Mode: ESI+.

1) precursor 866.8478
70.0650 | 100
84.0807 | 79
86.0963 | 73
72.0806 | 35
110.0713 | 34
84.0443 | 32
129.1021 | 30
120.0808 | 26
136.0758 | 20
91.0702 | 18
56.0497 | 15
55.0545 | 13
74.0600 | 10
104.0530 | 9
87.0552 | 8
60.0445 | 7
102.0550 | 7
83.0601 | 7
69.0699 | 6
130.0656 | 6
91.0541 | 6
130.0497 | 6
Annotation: By mass alone: 136.0758 C8H10NO+, 130.0656 C9H8N+, 130.0497 C5H8NO3+, 110.0713 C5H8N3+, 102.0550 C4H8NO2+, 91.0541 C7H7+, 87.0552 C3H7N2O+, 86.0963 C5H12N+, 84.0807 C5H10N+, 84.0443 C4H6NO+, 83.0601 C4H7N2+, 74.0600 C3H8NO+, 72.0806 C4H10N+, 70.0650 C4H8N+, 69.0699 C5H9+, 60.0445 C2H6NO+, 56.0497 C3H6N+, 55.0545 C4H7+. RT = 333 s

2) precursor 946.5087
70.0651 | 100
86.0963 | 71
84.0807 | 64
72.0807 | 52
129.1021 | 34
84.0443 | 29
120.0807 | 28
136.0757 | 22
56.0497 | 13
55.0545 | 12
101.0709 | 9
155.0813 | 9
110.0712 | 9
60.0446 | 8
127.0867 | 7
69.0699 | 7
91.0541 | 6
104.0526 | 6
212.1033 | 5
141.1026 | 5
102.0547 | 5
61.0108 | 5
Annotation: By mass alone: 155.0813 C7H11N2O2+, 141.1026 C7H13N2O+, 136.0757 C8H10NO+, 127.0867 C6H11N2O+, 110.0712 C5H8N3+, 102.0547 C4H8NO2+, 101.0709 C4H9N2O+, 91.0541 C7H7+, 86.0963 C5H12N+, 84.0807 C5H10N+, 84.0443 C4H6NO+, 72.0807 C4H10N+, 70.0651 C4H8N+, 69.0699 C5H9+, 60.0446 C2H6NO+, 56.0497 C3H6N+, 55.0545 C4H7+. RT = 335 s

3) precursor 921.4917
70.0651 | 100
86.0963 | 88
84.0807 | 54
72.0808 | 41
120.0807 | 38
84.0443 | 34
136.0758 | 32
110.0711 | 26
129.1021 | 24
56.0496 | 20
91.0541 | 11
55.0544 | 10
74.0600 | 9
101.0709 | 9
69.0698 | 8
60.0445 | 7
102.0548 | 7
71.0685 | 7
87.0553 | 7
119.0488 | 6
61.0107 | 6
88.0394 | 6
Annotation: By mass alone: 136.0758 C8H10NO+, 110.0711 C5H8N3+, 102.0548 C4H8NO2+, 101.0709 C4H9N2O+, 91.0541 C7H7+, 88.0394 C3H6NO2+, 87.0553 C3H7N2O+, 86.0963 C5H12N+, 84.0807 C5H10N+, 84.0443 C4H6NO+, 74.0600 C3H8NO+, 72.0808 C4H10N+, 70.0651 C4H8N+, 69.0698 C5H9+, 60.0445 C2H6NO+, 56.0496 C3H6N+, 55.0544 C4H7+. RT = 336 s

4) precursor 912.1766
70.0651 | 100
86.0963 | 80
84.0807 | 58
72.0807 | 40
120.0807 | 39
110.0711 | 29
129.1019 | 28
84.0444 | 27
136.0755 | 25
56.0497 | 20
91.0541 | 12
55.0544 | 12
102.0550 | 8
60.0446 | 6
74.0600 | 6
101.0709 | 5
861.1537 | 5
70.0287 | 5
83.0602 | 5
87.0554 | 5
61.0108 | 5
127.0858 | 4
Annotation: By mass alone: 136.0755 C8H10NO+, 110.0711 C5H8N3+, 102.0550 C4H8NO2+, 101.0709 C4H9N2O+, 91.0541 C7H7+, 86.0963 C5H12N+, 84.0807 C5H10N+, 84.0444 C4H6NO+, 74.0600 C3H8NO+, 72.0807 C4H10N+, 70.0651 C4H8N+, 60.0446 C2H6NO+, 56.0497 C3H6N+, 55.0544 C4H7+. RT = 336 s

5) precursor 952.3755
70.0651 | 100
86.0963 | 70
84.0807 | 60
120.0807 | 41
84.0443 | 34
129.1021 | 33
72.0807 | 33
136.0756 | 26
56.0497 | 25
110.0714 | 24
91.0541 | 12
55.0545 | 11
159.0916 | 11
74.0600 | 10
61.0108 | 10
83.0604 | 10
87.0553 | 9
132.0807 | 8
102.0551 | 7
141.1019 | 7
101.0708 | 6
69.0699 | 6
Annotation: By mass alone: 159.0916 C10H11N2+, 141.1019 C7H13N2O+, 136.0756 C8H10NO+, 132.0807 C9H10N+, 110.0714 C5H8N3+, 102.0551 C4H8NO2+, 101.0708 C4H9N2O+, 91.0541 C7H7+, 87.0553 C3H7N2O+, 86.0963 C5H12N+, 84.0807 C5H10N+, 84.0443 C4H6NO+, 83.0604 C4H7N2+, 74.0600 C3H8NO+, 72.0807 C4H10N+, 70.0651 C4H8N+, 69.0699 C5H9+, 56.0497 C3H6N+, 55.0545 C4H7+. RT = 336 s

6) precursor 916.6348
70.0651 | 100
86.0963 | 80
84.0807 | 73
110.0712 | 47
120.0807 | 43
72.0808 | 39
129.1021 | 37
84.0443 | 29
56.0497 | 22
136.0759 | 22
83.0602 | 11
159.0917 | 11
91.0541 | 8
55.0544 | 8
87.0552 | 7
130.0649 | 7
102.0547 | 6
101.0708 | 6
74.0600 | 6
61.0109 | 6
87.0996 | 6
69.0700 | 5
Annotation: By mass alone: 159.0917 C10H11N2+, 136.0759 C8H10NO+, 130.0649 C9H8N+, 110.0712 C5H8N3+, 102.0547 C4H8NO2+, 101.0708 C4H9N2O+, 91.0541 C7H7+, 87.0552 C3H7N2O+, 86.0963 C5H12N+, 84.0807 C5H10N+, 84.0443 C4H6NO+, 83.0602 C4H7N2+, 74.0600 C3H8NO+, 72.0808 C4H10N+, 70.0651 C4H8N+, 69.0700 C5H9+, 56.0497 C3H6N+, 55.0544 C4H7+. RT = 337 s

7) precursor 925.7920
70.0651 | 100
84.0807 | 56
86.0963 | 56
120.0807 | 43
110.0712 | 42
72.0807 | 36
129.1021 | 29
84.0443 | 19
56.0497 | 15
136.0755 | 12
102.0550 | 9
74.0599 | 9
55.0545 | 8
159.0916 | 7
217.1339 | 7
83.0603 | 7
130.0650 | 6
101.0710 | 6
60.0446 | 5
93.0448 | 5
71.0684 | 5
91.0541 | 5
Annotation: By mass alone: 159.0916 C10H11N2+, 136.0755 C8H10NO+, 130.0650 C9H8N+, 110.0712 C5H8N3+, 102.0550 C4H8NO2+, 101.0710 C4H9N2O+, 93.0448 C5H5N2+, 86.0963 C5H12N+, 84.0807 C5H10N+, 84.0443 C4H6NO+, 83.0603 C4H7N2+, 74.0599 C3H8NO+, 72.0807 C4H10N+, 70.0651 C4H8N+, 60.0446 C2H6NO+, 56.0497 C3H6N+, 55.0545 C4H7+. RT = 337 s

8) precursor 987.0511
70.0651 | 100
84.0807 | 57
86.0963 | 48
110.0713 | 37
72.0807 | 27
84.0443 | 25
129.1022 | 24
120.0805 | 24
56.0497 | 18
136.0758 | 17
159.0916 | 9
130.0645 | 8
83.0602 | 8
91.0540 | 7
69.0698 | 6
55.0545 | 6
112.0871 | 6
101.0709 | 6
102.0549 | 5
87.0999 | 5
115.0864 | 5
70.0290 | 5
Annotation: By mass alone: 159.0916 C10H11N2+, 136.0758 C8H10NO+, 130.0645 C9H8N+, 112.0871 C5H10N3+, 110.0713 C5H8N3+, 102.0549 C4H8NO2+, 101.0709 C4H9N2O+, 91.0540 C7H7+, 86.0963 C5H12N+, 84.0807 C5H10N+, 84.0443 C4H6NO+, 83.0602 C4H7N2+, 72.0807 C4H10N+, 70.0651 C4H8N+, 69.0698 C5H9+, 56.0497 C3H6N+, 55.0545 C4H7+. RT = 339 s

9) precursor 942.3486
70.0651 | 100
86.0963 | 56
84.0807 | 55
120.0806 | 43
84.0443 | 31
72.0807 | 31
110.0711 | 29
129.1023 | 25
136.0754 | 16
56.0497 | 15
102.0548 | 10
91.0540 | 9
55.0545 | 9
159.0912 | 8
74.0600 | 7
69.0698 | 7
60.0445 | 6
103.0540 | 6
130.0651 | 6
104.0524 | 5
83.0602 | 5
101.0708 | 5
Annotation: By mass alone: 159.0912 C10H11N2+, 136.0754 C8H10NO+, 130.0651 C9H8N+, 110.0711 C5H8N3+, 103.0540 C8H7+, 102.0548 C4H8NO2+, 91.0540 C7H7+, 86.0963 C5H12N+, 84.0807 C5H10N+, 84.0443 C4H6NO+, 83.0602 C4H7N2+, 74.0600 C3H8NO+, 72.0807 C4H10N+, 70.0651 C4H8N+, 69.0698 C5H9+, 60.0445 C2H6NO+, 56.0497 C3H6N+, 55.0545 C4H7+. RT = 339 s

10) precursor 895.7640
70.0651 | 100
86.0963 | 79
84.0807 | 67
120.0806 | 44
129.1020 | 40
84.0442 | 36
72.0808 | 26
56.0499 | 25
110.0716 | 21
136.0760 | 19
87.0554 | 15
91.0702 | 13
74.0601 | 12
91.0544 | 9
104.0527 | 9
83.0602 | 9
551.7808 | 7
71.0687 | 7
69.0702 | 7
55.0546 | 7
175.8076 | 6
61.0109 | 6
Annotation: By mass alone: 136.0760 C8H10NO+, 91.0544 C7H7+, 87.0554 C3H7N2O+, 86.0963 C5H12N+, 84.0807 C5H10N+, 84.0442 C4H6NO+, 83.0602 C4H7N2+, 74.0601 C3H8NO+, 72.0808 C4H10N+, 70.0651 C4H8N+, 69.0702 C5H9+, 56.0499 C3H6N+, 55.0546 C4H7+. RT = 339 s

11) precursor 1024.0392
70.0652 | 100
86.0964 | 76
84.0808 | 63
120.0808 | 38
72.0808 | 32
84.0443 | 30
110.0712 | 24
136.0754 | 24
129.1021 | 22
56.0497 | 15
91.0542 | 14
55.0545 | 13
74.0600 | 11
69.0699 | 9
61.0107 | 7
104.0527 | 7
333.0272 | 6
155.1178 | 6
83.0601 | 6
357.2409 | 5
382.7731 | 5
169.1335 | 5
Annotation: By mass alone: 169.1335 C9H17N2O+, 155.1178 C8H15N2O+, 136.0754 C8H10NO+, 110.0712 C5H8N3+, 91.0542 C7H7+, 86.0964 C5H12N+, 84.0808 C5H10N+, 84.0443 C4H6NO+, 83.0601 C4H7N2+, 74.0600 C3H8NO+, 72.0808 C4H10N+, 70.0652 C4H8N+, 69.0699 C5H9+, 56.0497 C3H6N+, 55.0545 C4H7+. RT = 341 s

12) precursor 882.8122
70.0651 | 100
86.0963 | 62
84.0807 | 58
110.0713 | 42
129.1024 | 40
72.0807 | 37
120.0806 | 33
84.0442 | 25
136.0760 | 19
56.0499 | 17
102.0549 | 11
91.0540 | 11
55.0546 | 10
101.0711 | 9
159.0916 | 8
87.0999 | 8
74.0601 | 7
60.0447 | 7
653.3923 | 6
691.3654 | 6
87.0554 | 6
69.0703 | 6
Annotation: By mass alone: 159.0916 C10H11N2+, 136.0760 C8H10NO+, 110.0713 C5H8N3+, 102.0549 C4H8NO2+, 101.0711 C4H9N2O+, 91.0540 C7H7+, 87.0554 C3H7N2O+, 86.0963 C5H12N+, 84.0807 C5H10N+, 84.0442 C4H6NO+, 74.0601 C3H8NO+, 72.0807 C4H10N+, 70.0651 C4H8N+, 69.0703 C5H9+, 60.0447 C2H6NO+, 56.0499 C3H6N+, 55.0546 C4H7+. RT = 345 s

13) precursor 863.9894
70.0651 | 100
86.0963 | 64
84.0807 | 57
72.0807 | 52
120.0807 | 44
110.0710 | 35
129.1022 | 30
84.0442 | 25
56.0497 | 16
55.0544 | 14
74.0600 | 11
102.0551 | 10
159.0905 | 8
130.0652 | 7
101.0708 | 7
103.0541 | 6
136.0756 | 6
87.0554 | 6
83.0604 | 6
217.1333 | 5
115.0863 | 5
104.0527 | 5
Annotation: By mass alone: 136.0756 C8H10NO+, 130.0652 C9H8N+, 110.0710 C5H8N3+, 103.0541 C8H7+, 102.0551 C4H8NO2+, 101.0708 C4H9N2O+, 87.0554 C3H7N2O+, 86.0963 C5H12N+, 84.0807 C5H10N+, 84.0442 C4H6NO+, 83.0604 C4H7N2+, 74.0600 C3H8NO+, 72.0807 C4H10N+, 70.0651 C4H8N+, 56.0497 C3H6N+, 55.0544 C4H7+. RT = 346 s

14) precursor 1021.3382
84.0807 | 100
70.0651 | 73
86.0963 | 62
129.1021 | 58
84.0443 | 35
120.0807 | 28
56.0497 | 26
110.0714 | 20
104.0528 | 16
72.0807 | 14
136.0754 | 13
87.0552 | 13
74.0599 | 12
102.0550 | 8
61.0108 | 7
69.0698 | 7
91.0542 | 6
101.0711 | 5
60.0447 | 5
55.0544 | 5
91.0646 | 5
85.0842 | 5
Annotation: By mass alone: 136.0754 C8H10NO+, 110.0714 C5H8N3+, 102.0550 C4H8NO2+, 101.0711 C4H9N2O+, 91.0542 C7H7+, 87.0552 C3H7N2O+, 86.0963 C5H12N+, 84.0807 C5H10N+, 84.0443 C4H6NO+, 74.0599 C3H8NO+, 72.0807 C4H10N+, 70.0651 C4H8N+, 69.0698 C5H9+, 60.0447 C2H6NO+, 56.0497 C3H6N+, 55.0544 C4H7+. RT = 347 s

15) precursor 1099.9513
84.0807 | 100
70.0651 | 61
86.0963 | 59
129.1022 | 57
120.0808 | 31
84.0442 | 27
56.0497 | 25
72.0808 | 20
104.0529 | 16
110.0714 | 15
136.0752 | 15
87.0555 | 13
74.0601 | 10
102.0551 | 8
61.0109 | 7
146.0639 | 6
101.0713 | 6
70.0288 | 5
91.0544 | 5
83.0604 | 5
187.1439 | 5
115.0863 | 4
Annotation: By mass alone: 136.0752 C8H10NO+, 110.0714 C5H8N3+, 102.0551 C4H8NO2+, 101.0713 C4H9N2O+, 91.0544 C7H7+, 87.0555 C3H7N2O+, 86.0963 C5H12N+, 84.0807 C5H10N+, 84.0442 C4H6NO+, 74.0601 C3H8NO+, 72.0808 C4H10N+, 70.0651 C4H8N+, 70.0288 C3H4NO+, 56.0497 C3H6N+. RT = 351 s

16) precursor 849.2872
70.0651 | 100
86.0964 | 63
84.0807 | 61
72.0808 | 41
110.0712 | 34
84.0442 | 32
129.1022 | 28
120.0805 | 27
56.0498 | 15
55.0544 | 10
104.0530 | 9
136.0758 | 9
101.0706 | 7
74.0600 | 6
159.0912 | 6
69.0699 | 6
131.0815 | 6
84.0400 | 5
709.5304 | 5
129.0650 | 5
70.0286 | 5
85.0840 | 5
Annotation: By mass alone: 159.0912 C10H11N2+, 136.0758 C8H10NO+, 131.0815 C5H11N2O2+, 110.0712 C5H8N3+, 101.0706 C4H9N2O+, 86.0964 C5H12N+, 84.0807 C5H10N+, 84.0442 C4H6NO+, 74.0600 C3H8NO+, 72.0808 C4H10N+, 70.0651 C4H8N+, 70.0286 C3H4NO+, 69.0699 C5H9+, 56.0498 C3H6N+, 55.0544 C4H7+. RT = 353 s

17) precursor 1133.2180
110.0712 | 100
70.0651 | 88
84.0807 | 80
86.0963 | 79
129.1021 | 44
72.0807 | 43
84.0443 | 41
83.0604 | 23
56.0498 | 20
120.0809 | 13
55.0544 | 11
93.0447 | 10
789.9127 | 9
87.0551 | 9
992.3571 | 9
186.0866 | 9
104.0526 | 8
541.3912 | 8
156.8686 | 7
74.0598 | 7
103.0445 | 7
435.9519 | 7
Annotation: By mass alone: 110.0712 C5H8N3+, 93.0447 C5H5N2+, 87.0551 C3H7N2O+, 86.0963 C5H12N+, 84.0807 C5H10N+, 84.0443 C4H6NO+, 83.0604 C4H7N2+, 74.0598 C3H8NO+, 72.0807 C4H10N+, 70.0651 C4H8N+, 56.0498 C3H6N+, 55.0544 C4H7+. RT = 357 s

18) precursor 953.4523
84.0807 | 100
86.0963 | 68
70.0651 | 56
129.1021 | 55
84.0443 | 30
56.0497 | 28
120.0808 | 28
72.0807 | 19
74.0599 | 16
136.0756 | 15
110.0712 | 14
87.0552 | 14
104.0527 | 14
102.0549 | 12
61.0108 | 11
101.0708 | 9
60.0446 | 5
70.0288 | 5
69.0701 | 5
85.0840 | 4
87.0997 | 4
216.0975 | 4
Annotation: By mass alone: 136.0756 C8H10NO+, 110.0712 C5H8N3+, 102.0549 C4H8NO2+, 101.0708 C4H9N2O+, 87.0552 C3H7N2O+, 86.0963 C5H12N+, 84.0807 C5H10N+, 84.0443 C4H6NO+, 74.0599 C3H8NO+, 72.0807 C4H10N+, 70.0651 C4H8N+, 60.0446 C2H6NO+, 56.0497 C3H6N+. RT = 358 s

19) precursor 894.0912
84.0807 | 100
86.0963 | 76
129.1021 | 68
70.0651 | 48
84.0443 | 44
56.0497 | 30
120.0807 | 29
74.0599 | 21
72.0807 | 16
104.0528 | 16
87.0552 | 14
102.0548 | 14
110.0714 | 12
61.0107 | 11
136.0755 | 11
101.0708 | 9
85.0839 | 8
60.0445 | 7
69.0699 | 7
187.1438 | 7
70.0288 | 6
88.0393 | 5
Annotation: By mass alone: 136.0755 C8H10NO+, 110.0714 C5H8N3+, 102.0548 C4H8NO2+, 101.0708 C4H9N2O+, 88.0393 C3H6NO2+, 87.0552 C3H7N2O+, 86.0963 C5H12N+, 84.0807 C5H10N+, 84.0443 C4H6NO+, 74.0599 C3H8NO+, 72.0807 C4H10N+, 70.0651 C4H8N+, 70.0288 C3H4NO+, 69.0699 C5H9+, 60.0445 C2H6NO+, 56.0497 C3H6N+. RT = 360 s

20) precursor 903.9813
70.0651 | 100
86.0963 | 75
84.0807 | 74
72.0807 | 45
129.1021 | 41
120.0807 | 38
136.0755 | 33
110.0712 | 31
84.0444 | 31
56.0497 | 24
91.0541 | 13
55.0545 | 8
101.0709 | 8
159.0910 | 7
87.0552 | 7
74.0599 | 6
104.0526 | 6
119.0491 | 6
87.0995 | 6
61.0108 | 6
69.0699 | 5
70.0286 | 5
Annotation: By mass alone: 159.0910 C10H11N2+, 136.0755 C8H10NO+, 110.0712 C5H8N3+, 101.0709 C4H9N2O+, 91.0541 C7H7+, 87.0552 C3H7N2O+, 86.0963 C5H12N+, 84.0807 C5H10N+, 84.0444 C4H6NO+, 74.0599 C3H8NO+, 72.0807 C4H10N+, 70.0651 C4H8N+, 56.0497 C3H6N+, 55.0545 C4H7+. RT = 361 s

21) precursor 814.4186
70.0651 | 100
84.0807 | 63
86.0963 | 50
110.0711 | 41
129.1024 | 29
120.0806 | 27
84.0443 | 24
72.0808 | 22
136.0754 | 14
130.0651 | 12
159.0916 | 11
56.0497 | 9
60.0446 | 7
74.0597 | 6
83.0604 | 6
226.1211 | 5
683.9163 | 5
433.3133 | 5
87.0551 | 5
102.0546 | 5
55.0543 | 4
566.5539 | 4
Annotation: By mass alone: 159.0916 C10H11N2+, 136.0754 C8H10NO+, 130.0651 C9H8N+, 110.0711 C5H8N3+, 86.0963 C5H12N+, 84.0807 C5H10N+, 84.0443 C4H6NO+, 83.0604 C4H7N2+, 74.0597 C3H8NO+, 72.0808 C4H10N+, 70.0651 C4H8N+, 60.0446 C2H6NO+, 56.0497 C3H6N+. RT = 364 s

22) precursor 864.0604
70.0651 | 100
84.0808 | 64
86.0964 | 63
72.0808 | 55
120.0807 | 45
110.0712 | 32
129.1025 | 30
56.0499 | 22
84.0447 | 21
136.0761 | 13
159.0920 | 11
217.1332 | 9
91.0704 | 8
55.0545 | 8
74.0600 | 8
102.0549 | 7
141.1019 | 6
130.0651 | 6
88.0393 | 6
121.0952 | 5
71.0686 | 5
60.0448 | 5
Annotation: By mass alone: 159.0920 C10H11N2+, 141.1019 C7H13N2O+, 136.0761 C8H10NO+, 130.0651 C9H8N+, 110.0712 C5H8N3+, 102.0549 C4H8NO2+, 88.0393 C3H6NO2+, 86.0964 C5H12N+, 84.0808 C5H10N+, 84.0447 C4H6NO+, 74.0600 C3H8NO+, 72.0808 C4H10N+, 70.0651 C4H8N+, 56.0499 C3H6N+, 55.0545 C4H7+. RT = 364 s

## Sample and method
Sample origin: Mus musculus
MS platform: Q Exactive
Sample: material: liver; extract: 70% methanol
Title: BAAT knockout mouse metabolome
Tags: Mouse, bile acid, BAAT
